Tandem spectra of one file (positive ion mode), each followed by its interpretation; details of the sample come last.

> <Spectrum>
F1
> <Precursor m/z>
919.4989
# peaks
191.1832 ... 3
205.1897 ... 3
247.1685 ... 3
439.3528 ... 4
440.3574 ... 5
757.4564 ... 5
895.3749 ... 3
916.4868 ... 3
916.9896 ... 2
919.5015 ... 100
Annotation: Best ion formula, uncertain: C47H76NaO16+. A better scan would help confirm this. RT 5.7 min.

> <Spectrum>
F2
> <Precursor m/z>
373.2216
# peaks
109.1012 ... 66 <C8H13+>
119.0862 ... 23 <C9H11+>
135.1166 ... 100 <C10H15+>
137.0958 ... 29 <C9H13O+>
149.1327 ... 17 <C11H17+>
151.1121 ... 21 <C10H15O+>
151.1483 ... 29 <C11H19+>
175.1477 ... 39 <C13H19+ (loss of C6H14O7)>
193.1586 ... 75 <C13H21O+ (loss of C6H12O6)>
211.1694 ... 50 <C13H23O2+ (loss of C6H10O5)>
Annotation: Ion C19H33O7+, likely [M+H]+ of C19H32O7; structure open. Class: Fatty Acyls. Confidence 0.97. RT 4.1 min.
Candidates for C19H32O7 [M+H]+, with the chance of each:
  0.12 CC1=CC(=O)CC(C)(C)C1CCC(C)OC1OC(CO)C(O)C(O)C1O
  0.88 something else

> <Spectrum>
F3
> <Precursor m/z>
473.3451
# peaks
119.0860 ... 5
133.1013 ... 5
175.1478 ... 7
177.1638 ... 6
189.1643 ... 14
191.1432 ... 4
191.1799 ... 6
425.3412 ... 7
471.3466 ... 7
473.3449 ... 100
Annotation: Precursor loses CH4S to 425.3412. By mass alone: 133.1013 C10H13+, 119.0860 C9H11+. No confident formula. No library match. RT 7.8 min.

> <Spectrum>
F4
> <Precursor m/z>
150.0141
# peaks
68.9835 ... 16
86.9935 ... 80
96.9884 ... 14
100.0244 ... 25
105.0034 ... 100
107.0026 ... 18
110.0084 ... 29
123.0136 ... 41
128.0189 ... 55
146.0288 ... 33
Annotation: Likely magnesium adduct ion: MgC4H7O3Na+. Confidence 0.57. RT 0.2 min.

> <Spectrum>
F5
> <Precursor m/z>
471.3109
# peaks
119.0859 ... 65 <C9H11+>
133.1010 ... 35 <C10H13+>
147.1172 ... 49 <C11H15+>
159.1160 ... 37 <C12H15+>
161.1317 ... 70 <C12H17+>
175.1478 ... 41 <C13H19+>
187.1490 ... 60 <C14H19+>
205.1573 ... 48
235.1321 ... 100 <C14H19O3+>
407.2958 ... 39 <C28H39O2+ (loss of CH2O2 + H2O)>
Annotation: Ion C29H43O5+, likely [M+H]+ of C29H42O5; structure open. Confidence 0.83. RT 6.6 min.

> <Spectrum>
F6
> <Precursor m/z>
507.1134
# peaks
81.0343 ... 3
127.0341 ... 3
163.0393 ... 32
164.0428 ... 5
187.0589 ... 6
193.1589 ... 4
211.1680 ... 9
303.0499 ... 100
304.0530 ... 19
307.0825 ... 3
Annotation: No confident formula. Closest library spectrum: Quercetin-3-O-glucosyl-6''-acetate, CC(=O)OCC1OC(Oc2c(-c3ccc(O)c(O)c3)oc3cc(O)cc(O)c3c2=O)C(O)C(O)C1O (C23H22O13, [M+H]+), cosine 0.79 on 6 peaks; too weak to name it. RT 4.1 min.

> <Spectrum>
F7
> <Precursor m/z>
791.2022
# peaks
163.0392 ... 5
195.0888 ... 4
303.0503 ... 26 <C15H11O7+>
304.0540 ... 7
337.0899 ... 5
365.0707 ... 5 <C13H17O12+>
465.0791 ... 3
483.0925 ... 100 <C24H19O11+>
484.0960 ... 32
485.1021 ... 5
Annotation: Best ion formula, uncertain: C36H39O20+. Confidence 0.59. RT 3.5 min.
Candidates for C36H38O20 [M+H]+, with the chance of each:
  0.11 CC1OC(OCC2OC(Oc3c(-c4ccc(O)c(O)c4)oc4c(C(CC(=O)O)c5ccc(O)c(O)c5)c(O)cc(O)c4c3=O)C(O)C(O)C2O)C(O)C(O)C1O (in silico)
  0.89 something else

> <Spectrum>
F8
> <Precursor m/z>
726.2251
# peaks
163.0390 ... 100
164.0412 ... 10
185.0206 ... 3
215.0520 ... 9
355.1032 ... 14 <C16H19O9+>
359.0722 ... 3
377.0851 ... 52
378.0878 ... 3
411.0618 ... 2
429.0742 ... 2
Annotation: [2M+NH4]+ of C16H18O9, probably Chlorogenic Acid, O=C(C=Cc1ccc(O)c(O)c1)OC1CC(O)(C(=O)O)CC(O)C1O. Class: Cinnamic acids and derivatives. This ion alone may not settle the call. Confidence 0.77. RT 1.0 min.

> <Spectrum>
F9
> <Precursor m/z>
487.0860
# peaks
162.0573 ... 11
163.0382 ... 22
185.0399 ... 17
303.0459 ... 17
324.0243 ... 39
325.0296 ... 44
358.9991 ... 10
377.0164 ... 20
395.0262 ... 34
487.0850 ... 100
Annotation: Ion formula C21H20NaO12+; adduct and structure open. RT 3.8 min.

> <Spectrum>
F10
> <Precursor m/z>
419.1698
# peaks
145.0642 ... 35 <C10H9O+>
167.0702 ... 43 <C9H11O3+>
173.0593 ... 77 <C11H9O2+>
174.0624 ... 20
187.0754 ... 17 <C12H11O2+>
190.0616 ... 33 <C11H10O3+•>
203.0716 ... 15
205.0859 ... 100 <C12H13O3+>
217.0863 ... 79 <C13H13O3+>
315.0838 ... 16
Annotation: [M+H]+ of C22H26O8; best candidate, uncertain: syringaresinol, COc1cc(C2OCC3C(c4cc(OC)c(O)c(OC)c4)OCC23)cc(OC)c1O. Class: Furanoid lignans. Confidence 0.70. RT 4.6 min.
Candidates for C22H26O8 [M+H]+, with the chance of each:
  0.70 syringaresinol, COc1cc(C2OCC3C(c4cc(OC)c(O)c(OC)c4)OCC23)cc(OC)c1O
  0.05 COc1cc(O)cc(OC)c1C1OCC2C(c3c(OC)cc(O)cc3OC)OCC12
  0.25 something else

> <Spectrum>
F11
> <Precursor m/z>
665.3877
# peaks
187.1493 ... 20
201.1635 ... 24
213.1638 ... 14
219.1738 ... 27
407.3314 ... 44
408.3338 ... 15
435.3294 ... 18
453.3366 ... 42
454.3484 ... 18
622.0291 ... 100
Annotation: Best ion formula, uncertain: C36H57O11+. RT 5.7 min.

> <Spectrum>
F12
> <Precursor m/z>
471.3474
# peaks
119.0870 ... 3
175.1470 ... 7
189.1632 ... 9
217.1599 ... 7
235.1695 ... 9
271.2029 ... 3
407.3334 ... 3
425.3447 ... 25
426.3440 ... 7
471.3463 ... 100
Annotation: No confident formula. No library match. RT 7.2 min.

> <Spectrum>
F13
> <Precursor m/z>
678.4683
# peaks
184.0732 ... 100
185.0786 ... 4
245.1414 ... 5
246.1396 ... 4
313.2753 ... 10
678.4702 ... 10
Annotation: Formula candidates: C33H70NNaO9P+ (100% of fragment height). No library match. RT 8.1 min.

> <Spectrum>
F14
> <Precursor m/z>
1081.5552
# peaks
147.0656 ... 12 <C6H11O4+>
279.1064 ... 7 <C11H19O8+>
309.1176 ... 5 <C12H21O9+>
439.3551 ... 10 <C28H48NaO2+>
440.3590 ... 6
1078.5431 ... 13
1079.0505 ... 16
1079.5505 ... 12
1080.0525 ... 5
1081.5560 ... 100
Annotation: Best ion formula, uncertain: C53H86NaO21+. Confidence 0.54. RT 5.4 min.

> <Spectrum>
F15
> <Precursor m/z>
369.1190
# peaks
117.0328 ... 4
135.0434 ... 13 <C8H7O2+>
145.0281 ... 10 <C9H5O2+>
163.0388 ... 100
164.0425 ... 8
Annotation: Ion C17H21O9+, likely [M+H]+ of C17H20O9; structure open. Class: Cinnamic acids and derivatives. Confidence 0.99. RT 3.0 min.
Candidates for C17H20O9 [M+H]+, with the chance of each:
  0.30 Methyl chlorogenate, COC(=O)C1(O)CC(O)C(O)C(OC(=O)C=Cc2ccc(O)c(O)c2)C1
  0.11 Methyl-4-O-caffeoylquinate, COC(=O)C1(O)CC(O)C(OC(=O)C=Cc2ccc(O)c(O)c2)C(O)C1
  0.07 3-O-caffeoyl-1-methylquinic acid, COC1(C(=O)O)CC(O)C(O)C(OC(=O)C=Cc2ccc(O)c(O)c2)C1
  0.03 COC1(C(=O)O)CC(O)C(OC(=O)C=Cc2ccc(O)c(O)c2)C(O)C1
  0.03 COC1(C(=O)O)CCC(OC(=O)C=Cc2ccc(O)c(O)c2)C(O)C1O
  0.46 something else

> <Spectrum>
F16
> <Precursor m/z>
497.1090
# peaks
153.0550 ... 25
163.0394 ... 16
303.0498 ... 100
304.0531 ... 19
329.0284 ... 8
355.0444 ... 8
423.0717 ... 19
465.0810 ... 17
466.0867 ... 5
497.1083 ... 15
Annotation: By mass alone: 153.0550 C8H9O3+. No confident formula. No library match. RT 4.7 min.

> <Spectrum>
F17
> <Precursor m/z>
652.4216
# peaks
124.9949 ... 4
184.0726 ... 100 <C5H15NO4P+>
185.0772 ... 10
189.1111 ... 4
195.0904 ... 4
481.3522 ... 12 <C28H49O6+ (loss of C4H14NO4P)>
482.3617 ... 3
652.4142 ... 10 <C32H63NO10P+ (precursor)>
Annotation: Ion C32H63NO10P+, likely [M+H]+ of C32H62NO10P; structure open. Class: Glycerophospholipids. Confidence 0.71. RT 7.5 min.

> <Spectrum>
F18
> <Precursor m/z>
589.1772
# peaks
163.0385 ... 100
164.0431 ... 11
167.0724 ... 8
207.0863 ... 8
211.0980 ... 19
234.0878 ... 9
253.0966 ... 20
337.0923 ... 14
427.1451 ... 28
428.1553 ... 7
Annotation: Formula candidates: C26H29N4O12+ (92% of fragment height). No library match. RT 3.6 min.

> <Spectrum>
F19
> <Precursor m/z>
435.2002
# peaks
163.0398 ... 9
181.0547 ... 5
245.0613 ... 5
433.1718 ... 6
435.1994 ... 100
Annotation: Ion formula C21H32NaO8+; adduct and structure open. This ion alone may not settle the call. RT 4.5 min.

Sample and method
Source given for the study: food fermentation metagenome
Mass spectrometer: maXis
Study design: Global FoodOmics study of food samples including chocolate, tea, egg, dairy and others from a plate of fermented or ethanol-extracted foods. Runs are different food items analysed by LC-MS/MS, plus solvent blanks and standards. The design is a survey of food types rather than a treatment comparison.
Extract: ethanol
Method: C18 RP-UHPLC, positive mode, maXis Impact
Data set: GFOP - Food - Plate6 chocolate tea egg
